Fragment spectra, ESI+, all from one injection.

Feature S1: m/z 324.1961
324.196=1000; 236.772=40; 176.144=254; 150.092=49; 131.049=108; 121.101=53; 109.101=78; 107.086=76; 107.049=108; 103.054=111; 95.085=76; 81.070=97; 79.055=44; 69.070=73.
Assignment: The ion is C21H26NO2+. This scan alone may not settle the call. (p = 0.97). Elutes at 264 s.
Peak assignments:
  m/z 324.196 C21H26NO2+ (precursor)
  m/z 176.144 C12H18N+
  m/z 150.092 C9H12NO+
  m/z 131.049 C9H7O+
  m/z 121.101 C9H13+
  m/z 109.101 C8H13+
  m/z 107.086 C8H11+
  m/z 107.049 C7H7O+
  m/z 103.054 C8H7+
  m/z 95.085 C7H11+
  m/z 81.070 C6H9+
  m/z 79.055 C6H7+
  m/z 69.070 C5H9+

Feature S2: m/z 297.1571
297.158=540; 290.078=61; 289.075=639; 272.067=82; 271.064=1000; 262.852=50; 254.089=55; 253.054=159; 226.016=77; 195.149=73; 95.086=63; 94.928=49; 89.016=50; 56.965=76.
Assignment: Probably not a sample metabolite as such: magnesium adduct ion, MgC9H27N3O4S+. (p = 0.55). Elutes at 263 s.

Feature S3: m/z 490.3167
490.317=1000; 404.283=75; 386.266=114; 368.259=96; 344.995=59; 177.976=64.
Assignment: Best ion formula, uncertain: C28H44NO6+. This scan alone may not settle the call. (p = 0.86). Elutes at 269 s.
Peak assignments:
  m/z 490.317 C28H44NO6+ (precursor)
  m/z 368.259 C24H34NO2+

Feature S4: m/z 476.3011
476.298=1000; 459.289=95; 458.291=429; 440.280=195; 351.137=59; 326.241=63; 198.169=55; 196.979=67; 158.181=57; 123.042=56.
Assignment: The ion is C27H42NO6+. This scan alone may not settle the call. (p = 0.93). Elutes at 267 s.
Peak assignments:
  m/z 476.298 C27H42NO6+ (precursor)
  m/z 458.291 C27H40NO5+
  m/z 440.280 C27H38NO4+
Ranked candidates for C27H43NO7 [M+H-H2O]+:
  Zygadenine, CC1CCC2N(C1)CC1C(C(O)C(O)C3(O)C1CC14OC5(O)C(O)CCC1(C)C5CCC34)C2(C)O (0.11)
  something else (0.89)

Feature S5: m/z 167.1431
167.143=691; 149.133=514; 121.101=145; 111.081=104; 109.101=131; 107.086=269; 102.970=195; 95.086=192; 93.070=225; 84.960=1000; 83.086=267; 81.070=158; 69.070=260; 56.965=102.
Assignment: The ion is C11H19O+. (p = 1.00). Elutes at 262 s.
Peak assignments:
  m/z 167.143 C11H19O+ (precursor)
  m/z 149.133 C11H17+
  m/z 121.101 C9H13+
  m/z 111.081 C7H11O+
  m/z 109.101 C8H13+
  m/z 107.086 C8H11+
  m/z 95.086 C7H11+
  m/z 93.070 C7H9+
  m/z 83.086 C6H11+
  m/z 81.070 C6H9+
  m/z 69.070 C5H9+

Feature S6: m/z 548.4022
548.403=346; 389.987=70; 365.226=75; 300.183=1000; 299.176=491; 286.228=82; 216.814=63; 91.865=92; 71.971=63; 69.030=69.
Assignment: No confident formula. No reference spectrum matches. Elutes at 259 s.

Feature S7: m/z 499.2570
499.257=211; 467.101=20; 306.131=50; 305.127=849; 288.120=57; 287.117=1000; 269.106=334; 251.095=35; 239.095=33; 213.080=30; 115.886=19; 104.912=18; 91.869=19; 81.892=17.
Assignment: Best ion formula, uncertain: C29H36N2NaO4+. Another ion of the same compound would help confirm this. Elutes at 270 s.

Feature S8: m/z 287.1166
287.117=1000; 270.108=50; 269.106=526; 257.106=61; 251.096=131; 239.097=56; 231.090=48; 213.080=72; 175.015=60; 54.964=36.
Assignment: Reads as metal adduct ion. (p = 0.66). Elutes at 270 s.

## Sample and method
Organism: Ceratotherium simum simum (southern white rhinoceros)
Instrument: Q Exactive
Method: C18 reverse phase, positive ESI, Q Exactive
Material: feces
Latitude and longitude as deposited: 32.88 N, 117.23 W
Sex: female
Setting: zoo
Extract: methanol-water (1:1)
Health: healthy
Project: SD Zoo - Rhino fecal samples 2019
